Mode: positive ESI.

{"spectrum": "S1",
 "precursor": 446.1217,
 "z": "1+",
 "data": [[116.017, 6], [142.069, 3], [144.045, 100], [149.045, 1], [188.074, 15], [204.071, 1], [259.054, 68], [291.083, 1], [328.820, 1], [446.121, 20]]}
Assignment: Ranked ion formulas (unconfirmed): C21H24N3O4S2+ (score 0.28, explains 93%). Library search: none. Retention 401 s.

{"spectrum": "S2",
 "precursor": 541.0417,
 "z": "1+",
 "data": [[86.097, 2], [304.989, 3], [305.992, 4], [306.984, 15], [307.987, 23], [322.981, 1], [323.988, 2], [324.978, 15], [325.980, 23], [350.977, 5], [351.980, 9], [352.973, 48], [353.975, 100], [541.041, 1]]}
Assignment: Likely inorganic or metal-containing ion. Estimated probability 0.65. Retention 289 s.

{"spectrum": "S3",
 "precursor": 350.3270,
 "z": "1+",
 "data": [[85.101, 43, "C6H13+"], [89.060, 64], [99.117, 4, "C7H15+"], [107.071, 2], [113.132, 3], [133.086, 20], [151.097, 100, "C6H15O4+"], [185.155, 4], [285.283, 2], [309.204, 7], [322.079, 2], [333.300, 34, "C19H41O4+ (loss of NH3)"]]}
Assignment: [M+NH4]+ of C19H40O4; a weak lead is 2-[2-(2-tridecoxyethoxy)ethoxy]ethanol, CCCCCCCCCCCCCOCCOCCOCCO or something close to it. Estimated probability 0.57. Retention 495 s.
Candidates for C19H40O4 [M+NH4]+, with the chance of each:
- 2-[2-(2-tridecoxyethoxy)ethoxy]ethanol, CCCCCCCCCCCCCOCCOCCOCCO: 0.57
- other: 0.43

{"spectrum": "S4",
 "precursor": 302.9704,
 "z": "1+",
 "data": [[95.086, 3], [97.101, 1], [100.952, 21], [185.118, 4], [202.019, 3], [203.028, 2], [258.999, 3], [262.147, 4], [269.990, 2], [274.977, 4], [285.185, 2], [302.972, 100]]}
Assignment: By mass alone: 97.101 C7H13+, 95.086 C7H11+. Ranked ion formulas (unconfirmed): C15H8ClOS2+ (score 0.08, explains 45%). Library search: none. Retention 454 s.

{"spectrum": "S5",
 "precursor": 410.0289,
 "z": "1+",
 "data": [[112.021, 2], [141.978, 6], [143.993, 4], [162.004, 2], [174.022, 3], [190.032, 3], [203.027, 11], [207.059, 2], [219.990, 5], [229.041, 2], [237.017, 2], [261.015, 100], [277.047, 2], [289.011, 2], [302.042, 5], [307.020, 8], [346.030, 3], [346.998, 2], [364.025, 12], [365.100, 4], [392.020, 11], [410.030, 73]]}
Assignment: Neutral losses: CH2O2 to 364.025. Ranked ion formulas (unconfirmed): C10H17N3NaO9S2+ (score 0.10, explains 92%). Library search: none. Retention 437 s.

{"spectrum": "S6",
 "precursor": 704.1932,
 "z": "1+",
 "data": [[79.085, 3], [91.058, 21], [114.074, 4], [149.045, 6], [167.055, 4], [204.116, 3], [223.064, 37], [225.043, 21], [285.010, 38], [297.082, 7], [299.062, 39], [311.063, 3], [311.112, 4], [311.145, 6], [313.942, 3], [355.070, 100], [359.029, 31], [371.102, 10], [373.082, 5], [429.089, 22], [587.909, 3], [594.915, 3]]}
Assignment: Likely siloxane background ion. Estimated probability 0.95. Retention 528 s.

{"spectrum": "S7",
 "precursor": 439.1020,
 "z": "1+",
 "data": [[81.034, 6, "C5H5O+"], [86.097, 11, "C5H12N+"], [98.984, 4, "H4O4P+"], [99.044, 6, "C5H7O2+"], [110.071, 3, "C5H8N3+"], [120.081, 7, "C8H10N+"], [136.076, 3, "C8H10NO+"], [159.092, 5, "C10H11N2+"], [174.815, 2], [175.087, 3, "C10H11N2O+"], [183.149, 4], [243.087, 20], [252.114, 3], [323.114, 6], [334.096, 4, "C15H17N3O4P+"], [341.125, 25, "C17H17N4O4+ (loss of H3PO4)"], [359.135, 15, "C17H19N4O5+ (loss of HPO3)"], [396.096, 20, "C16H19N3O7P+ (loss of HNCO)"], [397.079, 5, "C16H18N2O8P+ (loss of CH2N2)"], [403.083, 5, "C17H16N4O6P+ (loss of 2 H2O)"], [421.091, 22, "C17H18N4O7P+ (loss of H2O)"], [439.102, 100, "C17H20N4O8P+ precursor"]]}
Assignment: C17H20N4O8P+; most likely C17H19N4O8P as [M+H]+. No structure assigned. Likely class: Pteridines and derivatives. Estimated probability 0.88. Retention 284 s.
Candidates, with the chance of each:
- Cc1cc2nc3c(O)nc(=O)nc-3n(CC(O)C(O)C3COP(=O)(O)O3)c2cc1C as [M+H]+: 0.16
- flavin mononucleotide, Cc1cc2nc3c(O)nc(=O)nc-3n(CC(O)C(O)C(O)COP(=O)(O)O)c2cc1C as [M+H-H2O]+: 0.04
- other: 0.80

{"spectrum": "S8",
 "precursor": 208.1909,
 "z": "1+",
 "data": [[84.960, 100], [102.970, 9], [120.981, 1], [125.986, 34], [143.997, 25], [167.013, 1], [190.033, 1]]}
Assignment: Best ion formula, uncertain: C10H26NO3+. The call may need more than this one scan. Much of the strong signal is not assigned to this ion. Retention 312 s.

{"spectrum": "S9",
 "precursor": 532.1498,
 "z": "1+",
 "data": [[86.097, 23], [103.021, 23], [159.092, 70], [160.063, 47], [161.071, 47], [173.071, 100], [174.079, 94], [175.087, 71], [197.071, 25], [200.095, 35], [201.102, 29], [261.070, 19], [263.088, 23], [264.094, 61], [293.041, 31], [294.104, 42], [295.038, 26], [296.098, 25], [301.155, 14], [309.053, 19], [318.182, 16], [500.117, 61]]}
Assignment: By mass alone: 159.092 C10H11N2+, 86.097 C5H12N+. Possible markers: 159.092 (tryptophan immonium), 86.097 (leucine or isoleucine immonium). Ranked ion formulas (unconfirmed): C23H26N5O8S+ (score 0.08, explains 94%). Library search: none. Retention 316 s.

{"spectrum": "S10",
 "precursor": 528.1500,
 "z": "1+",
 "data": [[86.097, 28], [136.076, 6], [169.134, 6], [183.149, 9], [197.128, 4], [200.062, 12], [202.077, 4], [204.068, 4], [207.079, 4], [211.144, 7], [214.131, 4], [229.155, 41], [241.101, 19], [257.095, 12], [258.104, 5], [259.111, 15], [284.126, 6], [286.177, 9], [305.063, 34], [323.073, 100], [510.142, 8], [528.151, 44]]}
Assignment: By mass alone: 136.076 C8H10NO+, 86.097 C5H12N+. Possible markers: 86.097 (leucine or isoleucine immonium). No confident formula. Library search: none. Retention 279 s.

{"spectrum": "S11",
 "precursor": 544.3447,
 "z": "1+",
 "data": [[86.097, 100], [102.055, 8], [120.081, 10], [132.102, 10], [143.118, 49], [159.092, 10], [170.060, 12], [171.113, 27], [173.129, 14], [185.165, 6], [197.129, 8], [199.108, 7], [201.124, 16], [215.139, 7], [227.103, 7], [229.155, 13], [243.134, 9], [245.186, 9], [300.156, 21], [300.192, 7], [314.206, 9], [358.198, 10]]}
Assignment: By mass alone: 173.129 C8H17N2O2+, 159.092 C10H11N2+, 143.118 C7H15N2O+, 132.102 C6H14NO2+, 120.081 C8H10N+, 102.055 C4H8NO2+, 86.097 C5H12N+. Possible markers: 86.097 (leucine or isoleucine immonium). No confident formula. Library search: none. Retention 303 s.

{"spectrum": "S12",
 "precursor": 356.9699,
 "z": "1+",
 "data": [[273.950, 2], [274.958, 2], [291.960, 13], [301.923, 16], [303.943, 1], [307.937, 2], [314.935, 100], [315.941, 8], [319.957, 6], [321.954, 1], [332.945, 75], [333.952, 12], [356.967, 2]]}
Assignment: Likely inorganic or metal-containing ion. Estimated probability 0.80. Retention 418 s.

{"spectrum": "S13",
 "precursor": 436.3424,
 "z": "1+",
 "data": [[91.885, 2], [149.024, 100, "C8H5O3+"], [167.034, 19, "C8H7O4+"], [246.144, 1], [247.032, 1], [267.024, 1], [279.160, 2], [344.328, 1], [378.853, 1], [394.301, 2], [395.304, 12, "C23H41NO4+•"]]}
Assignment: C26H46NO4+; most likely C26H42O4 as [M+NH4]+. No structure assigned. Likely class: Benzene and substituted derivatives. Estimated probability 0.82. Retention 579 s.
Candidates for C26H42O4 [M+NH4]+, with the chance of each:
- Dinonyl phthalate, CCCCCCCCCOC(=O)c1ccccc1C(=O)OCCCCCCCCC: 0.10
- dinonan-2-yl benzene-1,3-dicarboxylate, CCCCCCCC(C)OC(=O)c1cccc(C(=O)OC(C)CCCCCCC)c1: 0.03
- Di(2,6-dimethyl-4-heptyl) phthalate, CC(C)CC(CC(C)C)OC(=O)c1ccccc1C(=O)OC(CC(C)C)CC(C)C: 0.03
- other: 0.84

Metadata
Organism: Escherichia coli
Mass spectrometer: Q Exactive
Study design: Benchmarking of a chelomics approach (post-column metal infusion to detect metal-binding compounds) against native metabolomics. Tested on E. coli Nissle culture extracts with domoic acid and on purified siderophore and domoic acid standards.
Material: culture extract
Strain: Nissle
Method: chelomics with zinc
Treatment: domoic acid
Study: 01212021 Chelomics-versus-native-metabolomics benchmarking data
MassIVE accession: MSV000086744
